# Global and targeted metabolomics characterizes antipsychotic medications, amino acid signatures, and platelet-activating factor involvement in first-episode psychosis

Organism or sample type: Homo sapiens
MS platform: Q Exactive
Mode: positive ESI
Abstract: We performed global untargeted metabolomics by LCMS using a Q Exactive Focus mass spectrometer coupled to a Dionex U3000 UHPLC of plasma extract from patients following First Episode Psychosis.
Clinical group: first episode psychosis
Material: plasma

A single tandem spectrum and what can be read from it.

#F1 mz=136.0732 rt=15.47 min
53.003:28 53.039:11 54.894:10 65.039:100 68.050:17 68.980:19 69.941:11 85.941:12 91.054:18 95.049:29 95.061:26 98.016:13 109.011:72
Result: [M+Na]+ of C6H11NO; best candidate, uncertain: Caprolactam, OC1=NCCCCC1. Another ion of the same compound would help confirm this.
Peaks: m/z 53.003 C3HO+ (C3H10NNa lost) | m/z 53.039 C4H5+ (C2H6NNaO lost) | m/z 65.039 C5H5+ (CH6NNaO lost) | m/z 68.050 C4H6N+ (C2H5NaO lost) | m/z 95.049 C6H7O+ (H4NNa lost)
